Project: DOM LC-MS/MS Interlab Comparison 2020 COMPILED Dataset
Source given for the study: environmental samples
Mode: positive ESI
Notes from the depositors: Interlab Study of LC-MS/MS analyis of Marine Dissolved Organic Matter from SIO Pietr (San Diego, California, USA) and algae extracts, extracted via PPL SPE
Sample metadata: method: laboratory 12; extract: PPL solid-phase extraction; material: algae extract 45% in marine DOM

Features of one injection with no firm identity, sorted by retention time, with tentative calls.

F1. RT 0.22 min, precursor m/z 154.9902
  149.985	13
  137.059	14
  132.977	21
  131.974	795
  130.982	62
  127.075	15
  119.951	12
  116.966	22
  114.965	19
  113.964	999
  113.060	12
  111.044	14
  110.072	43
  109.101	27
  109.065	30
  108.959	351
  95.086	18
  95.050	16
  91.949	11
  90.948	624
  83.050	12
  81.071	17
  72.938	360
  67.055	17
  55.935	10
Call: Reads as inorganic or metal-containing ion.

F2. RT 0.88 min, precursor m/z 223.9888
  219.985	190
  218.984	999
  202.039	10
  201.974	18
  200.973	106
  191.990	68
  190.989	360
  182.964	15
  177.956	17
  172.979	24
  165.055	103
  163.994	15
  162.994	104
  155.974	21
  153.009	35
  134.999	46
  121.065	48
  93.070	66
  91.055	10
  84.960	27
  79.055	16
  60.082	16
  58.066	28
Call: Reads as inorganic or metal-containing ion. This scan alone may not settle the call.

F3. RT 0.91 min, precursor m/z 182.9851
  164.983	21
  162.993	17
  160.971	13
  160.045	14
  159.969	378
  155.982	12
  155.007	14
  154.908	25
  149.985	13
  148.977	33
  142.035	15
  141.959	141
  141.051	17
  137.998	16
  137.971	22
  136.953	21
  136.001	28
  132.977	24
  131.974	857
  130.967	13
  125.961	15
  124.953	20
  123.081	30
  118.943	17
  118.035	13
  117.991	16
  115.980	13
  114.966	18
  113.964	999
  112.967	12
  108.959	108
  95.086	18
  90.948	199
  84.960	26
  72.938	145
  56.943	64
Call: Reads as inorganic or metal-containing ion.

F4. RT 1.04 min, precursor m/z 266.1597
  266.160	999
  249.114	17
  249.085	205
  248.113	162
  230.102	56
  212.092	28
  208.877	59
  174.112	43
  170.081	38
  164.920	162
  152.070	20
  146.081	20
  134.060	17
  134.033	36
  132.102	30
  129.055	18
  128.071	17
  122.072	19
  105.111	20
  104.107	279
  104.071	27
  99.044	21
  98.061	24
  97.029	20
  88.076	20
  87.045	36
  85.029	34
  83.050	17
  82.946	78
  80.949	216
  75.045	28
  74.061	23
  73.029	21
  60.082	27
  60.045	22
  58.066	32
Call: Precursor loses C6H10O5 to 104.107. Fragments with one fitting formula: 146.081 C6H12NO3+, 122.072 C6H8N3+, 104.107 C5H14NO+, 104.071 C4H10NO2+, 98.061 C5H8NO+, 88.076 C4H10NO+, 87.045 C4H7O2+, 83.050 C5H7O+, 75.045 C3H7O2+, 74.061 C3H8NO+, 73.029 C3H5O2+, 60.082 C3H10N+, 60.045 C2H6NO+, 58.066 C3H8N+. Commonly read as 104.107 (choline), though other structures fit.

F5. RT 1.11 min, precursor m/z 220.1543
  220.154	999 = C10H22NO4+ precursor
  202.143	15
  202.108	15
  197.992	102
  188.128	18 = C9H18NO3+
  187.108	16
  179.981	65
  167.071	11
  159.065	14
  141.055	11
  125.071	21
  118.035	20
  115.076	42 = C6H11O2+
  114.092	10 = C6H12NO+
  113.060	12 = C6H9O2+
  103.039	11 = C4H7O3+
  102.092	10 = C5H12NO+
  101.060	64 = C5H9O2+
  100.076	25 = C5H10NO+
  100.025	46
  99.044	66 = C5H7O2+
  97.066	12 = C6H9O+
  88.076	16 = C4H10NO+
  87.081	12 = C5H11O+
  85.029	68 = C4H5O2+
  84.045	10 = C4H6NO+
  83.050	132 = C5H7O+
  74.061	11 = C3H8NO+
  73.066	14 = C4H9O+
  72.082	14 = C4H10N+
  71.050	24 = C4H7O+
  60.082	124 = C3H10N+
  59.050	23 = C3H7O+
  57.071	16 = C4H9+
  57.034	17 = C3H5O+
  55.055	78 = C4H7+
Call: Best ion formula, uncertain: C10H22NO4+.

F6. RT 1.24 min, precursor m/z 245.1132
  245.113	999 = C10H17N2O5+ precursor
  231.093	15
  230.090	155
  228.121	18
  228.086	66
  227.103	20 = C10H15N2O4+
  210.076	13
  209.091	37
  200.092	29 = C9H14NO4+
  199.989	16
  199.108	25 = C9H15N2O3+
  198.993	13
  197.991	24
  187.104	13
  186.100	199
  184.085	18
  182.118	12
  168.066	21 = C8H10NO3+
  154.086	15
  152.070	24
  146.081	15
  138.055	20 = C7H8NO2+
  137.071	20
  130.050	14 = C5H8NO3+
  127.075	12 = C7H11O2+
  126.055	27 = C6H8NO2+
  116.071	192 = C5H10NO2+
  114.091	12 = C6H12NO+
  111.044	13 = C6H7O2+
  100.076	13 = C5H10NO+
  95.050	24 = C6H7O+
  86.097	14 = C5H12N+
  86.061	13 = C4H8NO+
  84.045	56 = C4H6NO+
  72.082	66 = C4H10N+
  70.066	86 = C4H8N+
Call: The ion is C10H17N2O5+. Likely class: Carboxylic acids and derivatives.

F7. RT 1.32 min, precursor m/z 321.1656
  321.169	999 = C13H25N2O7+ precursor
  303.157	272 = C13H23N2O6+
  290.159	209
  285.145	87 = C13H21N2O5+
  271.129	75 = C12H19N2O5+
  262.128	147
  194.081	97
  167.070	85
  162.112	428
  160.097	128 = C7H14NO3+
  152.071	156 = C8H10NO2+
  144.065	97 = C6H10NO3+
  135.044	93 = C8H7O2+
  134.060	77 = C8H8NO+
  128.071	132 = C6H10NO2+
  126.055	93 = C6H8NO2+
  116.071	107 = C5H10NO2+
  111.044	101 = C6H7O2+
  110.061	92 = C6H8NO+
  99.045	90 = C5H7O2+
  98.061	103 = C5H8NO+
  97.029	107 = C5H5O2+
  95.050	78 = C6H7O+
  88.076	118 = C4H10NO+
  87.045	136 = C4H7O2+
  86.061	87 = C4H8NO+
  85.029	186 = C4H5O2+
  84.045	107 = C4H6NO+
  83.050	162 = C5H7O+
  74.061	150 = C3H8NO+
  70.066	87 = C4H8N+
  69.034	94 = C4H5O+
  60.045	177 = C2H6NO+
  59.050	79 = C3H7O+
  58.066	127 = C3H8N+
  56.050	84 = C3H6N+
Call: Ion C13H25N2O7+, likely [M+H]+ of C13H24N2O7; structure open. This scan alone may not settle the call.

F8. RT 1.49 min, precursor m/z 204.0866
  204.085	176
  199.989	67
  198.993	66
  197.992	77
  186.077	124 = C8H12NO4+
  168.066	165 = C8H10NO3+
  162.077	71 = C6H12NO4+
  149.024	141
  144.066	482 = C6H10NO3+
  143.071	98 = C7H11O3+
  142.990	155
  138.055	903 = C7H8NO2+
  127.039	94 = C6H7O3+
  126.092	58 = C7H12NO+
  126.055	999 = C6H8NO2+
  115.040	205 = C5H7O3+
  113.060	93 = C6H9O2+
  111.045	172 = C6H7O2+
  109.029	68 = C6H5O2+
  107.013	72
  101.026	65
  100.025	99
  99.045	98 = C5H7O2+
  98.061	218 = C5H8NO+
  97.029	147 = C5H5O2+
  96.045	133 = C5H6NO+
  87.045	82 = C4H7O2+
  86.097	62 = C5H12N+
  85.029	88 = C4H5O2+
  84.082	90 = C5H10N+
  84.045	637 = C4H6NO+
  83.050	148 = C5H7O+
  81.035	60 = C5H5O+
  70.066	62 = C4H8N+
  69.034	94 = C4H5O+
  60.045	136 = C2H6NO+
Call: Likely N-acetylglucosamine, CC(=O)NC1C(O)OC(CO)C(O)C1O or a close isomer (C8H15NO6, [M+H-H2O]+). Likely class: Organooxygen compounds.
Candidates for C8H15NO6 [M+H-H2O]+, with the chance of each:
N-acetylglucosamine, CC(=O)NC1C(O)OC(CO)C(O)C1O: 0.43
N-Acetyl-D-Mannosamine, CC(=O)NC(C=O)C(O)C(O)C(O)CO: 0.05
something else: 0.52

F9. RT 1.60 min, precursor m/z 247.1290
  247.127	189
  231.106	12
  230.102	187 = C10H16NO5+
  229.118	17
  224.926	19
  187.045	11
  185.100	18
  184.097	280 = C9H14NO3+
  170.080	12
  156.102	58 = C8H14NO2+
  144.066	14
  130.050	203 = C5H8NO3+
  128.071	17
  126.056	21
  119.090	24
  118.087	718 = C5H12NO2+
  116.071	11
  102.056	30
  100.076	10
  98.061	10
  95.050	13
  86.097	24
  85.049	13
  85.029	12
  84.082	13
  84.045	491 = C4H6NO+
  83.050	14
  73.085	22
  72.082	999 = C4H10N+ valine immonium
  70.066	13
  56.051	14
  55.055	45 = C4H7+
Call: [M+H]+ of C10H18N2O5, probably gamma-glutamylvaline, CC(C)C(NC(=O)CCC(N)C(=O)O)C(=O)O.
Candidates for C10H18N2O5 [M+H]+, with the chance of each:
gamma-glutamylvaline, CC(C)C(NC(=O)CCC(N)C(=O)O)C(=O)O: 0.71
2-amino-5-[[(1S)-1-carboxybutyl]amino]-5-oxopentanoic acid, CCCC(NC(=O)CCC(N)C(=O)O)C(=O)O: 0.04
something else: 0.25

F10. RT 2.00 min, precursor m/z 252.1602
  252.161	999 = C14H22NO3+ precursor
  235.145	24
  235.109	68
  234.150	29 = C14H20NO2+
  234.113	69
  233.130	22
  233.093	24
  208.985	25
  207.114	22
  206.119	37 = C12H16NO2+
  193.086	23
  192.103	26 = C11H14NO2+
  192.053	39
  180.103	36 = C10H14NO2+
  174.077	23
  165.055	22 = C9H9O3+
  164.072	23 = C9H10NO2+
  162.091	21
  162.078	60
  148.076	22 = C9H10NO+
  136.076	75 = C8H10NO+
  136.062	37
  129.103	23
  127.040	36 = C6H7O3+
  123.081	44
  120.082	59 = C8H10N+
  119.086	25 = C9H11+
  113.061	23 = C6H9O2+
  100.077	22 = C5H10NO+
  86.098	44 = C5H12N+
  85.029	34 = C4H5O2+
  84.082	35 = C5H10N+
  83.050	26 = C5H7O+
  79.055	23 = C6H7+
  72.082	30 = C4H10N+
  70.066	38 = C4H8N+
Call: Best ion formula, uncertain: C14H22NO3+.

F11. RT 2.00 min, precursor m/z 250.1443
  250.145	999 = C14H20NO3+ precursor
  233.131	51
  233.094	71
  232.135	35 = C14H18NO2+
  232.096	64
  206.118	31 = C12H16NO2+
  205.100	23
  204.102	44 = C12H14NO2+
  191.071	24 = C11H11O3+
  190.087	22 = C11H12NO2+
  189.104	21
  180.103	30 = C10H14NO2+
  162.092	22 = C10H12NO+
  145.065	32 = C10H9O+
  138.056	42 = C7H8NO2+
  137.047	20
  128.071	23 = C6H10NO2+
  126.056	49 = C6H8NO2+
  123.081	30
  120.082	24 = C8H10N+
  111.045	27 = C6H7O2+
  101.061	28 = C5H9O2+
  100.076	21 = C5H10NO+
  99.045	21 = C5H7O2+
  98.061	23 = C5H8NO+
  97.029	24 = C5H5O2+
  96.046	20 = C5H6NO+
  95.050	19 = C6H7O+
  88.040	19 = C3H6NO2+
  86.098	34 = C5H12N+
  84.045	44 = C4H6NO+
  83.050	22 = C5H7O+
  72.082	45 = C4H10N+
  70.066	33 = C4H8N+
  60.082	32 = C3H10N+
  59.050	28 = C3H7O+
Call: Best ion formula, uncertain: C14H20NO3+.

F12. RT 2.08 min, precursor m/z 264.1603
  264.160	999 = C15H22NO3+ precursor
  247.145	16
  247.108	159
  247.073	17
  246.150	20 = C15H20NO2+
  246.114	29
  232.119	17
  220.134	21 = C13H18NO2+
  220.097	17 = C12H14NO3+
  219.149	16
  219.114	24
  218.118	24 = C13H16NO2+
  214.108	22
  204.103	27 = C12H14NO2+
  203.120	14
  202.123	14 = C13H16NO+
  179.081	16
  150.092	14 = C9H12NO+
  146.082	14 = C6H12NO3+
  144.066	17 = C6H10NO3+
  139.039	20 = C7H7O3+
  128.071	24 = C6H10NO2+
  126.055	28 = C6H8NO2+
  112.076	16 = C6H10NO+
  111.045	22 = C6H7O2+
  110.061	16 = C6H8NO+
  100.076	16 = C5H10NO+
  98.061	14 = C5H8NO+
  97.029	16 = C5H5O2+
  86.097	17 = C5H12N+
  86.061	22 = C4H8NO+
  85.029	18 = C4H5O2+
  84.082	20 = C5H10N+
  84.045	25 = C4H6NO+
  83.050	25 = C5H7O+
  70.066	24 = C4H8N+
Call: The ion is C15H22NO3+. This scan alone may not settle the call.

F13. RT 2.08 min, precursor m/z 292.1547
  292.157	999 = C16H22NO4+ precursor
  275.139	40
  275.104	97
  249.146	48
  249.124	56
  247.145	31
  247.108	41
  231.114	40
  193.098	106
  182.082	37 = C9H12NO3+
  181.098	37
  179.082	63
  169.097	69
  146.082	33 = C6H12NO3+
  137.072	38
  136.076	46 = C8H10NO+
  128.071	42 = C6H10NO2+
  126.056	45 = C6H8NO2+
  116.071	32 = C5H10NO2+
  111.045	42 = C6H7O2+
  99.045	37 = C5H7O2+
  98.061	54 = C5H8NO+
  95.050	34 = C6H7O+
  88.077	93 = C4H10NO+
  87.045	48 = C4H7O2+
  86.061	32 = C4H8NO+
  85.029	60 = C4H5O2+
  84.045	73 = C4H6NO+
  83.050	49 = C5H7O+
  74.061	34 = C3H8NO+
  72.082	33 = C4H10N+
  71.050	31 = C4H7O+
  70.066	38 = C4H8N+
  69.035	42 = C4H5O+
  60.045	53 = C2H6NO+
  58.066	34 = C3H8N+
Call: The ion is C16H22NO4+. This scan alone may not settle the call.
Candidates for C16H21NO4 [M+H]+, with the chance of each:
O=C1CC2CC3C(=O)C4(O)N5CCCC13C4(C2)C(O)CC5: 0.06
O=C1C=C2C(O)(CCCN3CCC4=CCC(O)CC423)CO1: 0.05
something else: 0.89

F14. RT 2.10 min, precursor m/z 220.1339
  220.133	999 = C13H18NO2+ precursor
  203.083	40
  202.123	30 = C13H16NO+
  188.129	41
  188.092	68
  177.013	26
  175.087	19
  173.129	25
  170.081	50
  159.066	31
  156.102	20 = C8H14NO2+
  152.071	21 = C8H10NO2+
  146.082	44
  132.103	68 = C6H14NO2+
  129.055	24
  128.071	83 = C6H10NO2+
  126.055	20 = C6H8NO2+
  125.060	23 = C7H9O2+
  116.071	22 = C5H10NO2+
  112.076	33 = C6H10NO+
  111.045	49 = C6H7O2+
  110.061	45 = C6H8NO+
  101.060	36 = C5H9O2+
  99.045	31 = C5H7O2+
  98.097	20 = C6H12N+
  97.065	26 = C6H9O+
  88.077	34 = C4H10NO+
  87.045	23 = C4H7O2+
  86.097	59 = C5H12N+
  86.061	33 = C4H8NO+
  85.029	31 = C4H5O2+
  84.045	37 = C4H6NO+
  83.050	43 = C5H7O+
  74.061	21 = C3H8NO+
  69.034	19 = C4H5O+
  60.046	127 = C2H6NO+
Call: Ion C13H18NO2+, likely [M+H]+ of C13H17NO2; structure open.

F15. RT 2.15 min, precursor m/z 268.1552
  268.157	999 = C14H22NO4+ precursor
  251.142	27
  251.105	41
  250.146	21 = C14H20NO3+
  250.105	40
  250.073	16
  249.125	48
  223.110	24
  222.113	15 = C12H16NO3+
  208.134	36 = C12H18NO2+
  208.097	17 = C11H14NO3+
  206.082	17 = C11H12NO3+
  164.071	17 = C9H10NO2+
  156.078	16
  150.092	21 = C9H12NO+
  138.092	16 = C8H12NO+
  136.077	15 = C8H10NO+
  136.062	15
  127.040	22 = C6H7O3+
  125.060	16 = C7H9O2+
  122.098	15 = C8H12N+
  120.081	53 = C8H10N+
  112.077	14 = C6H10NO+
  111.045	29 = C6H7O2+
  110.061	14 = C6H8NO+
  109.065	15 = C7H9O+
  107.086	15 = C8H11+
  97.029	15 = C5H5O2+
  95.087	14 = C7H11+
  95.050	20 = C6H7O+
  88.077	18 = C4H10NO+
  86.097	21 = C5H12N+
  84.082	19 = C5H10N+
  83.050	32 = C5H7O+
  70.066	35 = C4H8N+
  69.034	17 = C4H5O+
Call: Best ion formula, uncertain: C14H22NO4+.

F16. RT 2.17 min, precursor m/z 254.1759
  254.177	999 = C14H24NO3+ precursor
  237.126	13
  237.091	13
  236.166	10 = C14H22NO2+
  236.130	10
  236.090	32
  235.109	8
  209.131	11
  208.134	10 = C12H18NO2+
  208.097	11
  198.083	15
  195.114	13
  194.119	14 = C11H16NO2+
  190.087	10
  166.087	11 = C9H12NO2+
  164.072	10
  159.066	27
  151.076	9 = C9H11O2+
  137.061	8 = C8H9O2+
  136.076	11 = C8H10NO+
  124.077	11 = C7H10NO+
  120.082	12 = C8H10N+
  119.035	20
  112.077	8 = C6H10NO+
  110.061	10 = C6H8NO+
  109.066	8 = C7H9O+
  107.087	8 = C8H11+
  98.061	8 = C5H8NO+
  84.082	9 = C5H10N+
  84.046	9 = C4H6NO+
  83.050	12 = C5H7O+
  81.035	8 = C5H5O+
  72.082	9 = C4H10N+
  71.050	9 = C4H7O+
  70.066	14 = C4H8N+
  69.035	8 = C4H5O+
Call: Best ion formula, uncertain: C14H24NO3+.
